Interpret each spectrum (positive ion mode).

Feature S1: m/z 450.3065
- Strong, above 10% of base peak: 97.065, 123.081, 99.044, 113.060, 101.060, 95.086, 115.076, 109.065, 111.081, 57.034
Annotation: Ranked ion formulas (unconfirmed): C22H44NO8+ (score 0.83, explains 100%). If right, neutral C22H40O8, [M+NH4]+. Under C22H44NO8+: fragments: 115.076 C6H11O2+, 113.060 C6H9O2+, 111.081 C7H11O+, 109.065 C7H9O+, 101.060 C5H9O2+, 99.044 C5H7O2+, 97.065 C6H9O+, 95.086 C7H11+, 57.034 C3H5O+. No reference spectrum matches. Eluted at 219 s.

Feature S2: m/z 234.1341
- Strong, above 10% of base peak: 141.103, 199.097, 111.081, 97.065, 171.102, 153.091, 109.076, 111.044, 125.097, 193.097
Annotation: Mass differences fit H2O + NH3 to 199.097. By mass alone: 171.102 C9H15O3+, 141.103 C7H13N2O+, 125.097 C8H13O+, 111.081 C7H11O+, 109.076 C6H9N2+, 97.065 C6H9O+. Formula: undetermined. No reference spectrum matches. Eluted at 143 s.

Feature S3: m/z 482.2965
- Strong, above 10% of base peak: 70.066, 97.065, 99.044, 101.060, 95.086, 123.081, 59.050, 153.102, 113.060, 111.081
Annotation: Ranked ion formulas (unconfirmed): C22H44NO10+ (score 0.81, explains 86%). Under C22H44NO10+: assigned ions: 113.060 C6H9O2+, 111.081 C7H11O+, 101.060 C5H9O2+, 99.044 C5H7O2+, 97.065 C6H9O+, 95.086 C7H11+, 59.050 C3H7O+. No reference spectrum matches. Eluted at 244 s.

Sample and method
Organism: Homo sapiens
MS platform: Q Exactive
Preparation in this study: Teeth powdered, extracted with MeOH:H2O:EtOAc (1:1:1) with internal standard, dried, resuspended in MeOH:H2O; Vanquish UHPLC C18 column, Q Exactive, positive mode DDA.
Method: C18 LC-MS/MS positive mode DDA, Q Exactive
Material: tooth crown (enamel and dentin)
Treatment: peroxymonosulfate bleaching
Title: phase 3 300 human teeth samples
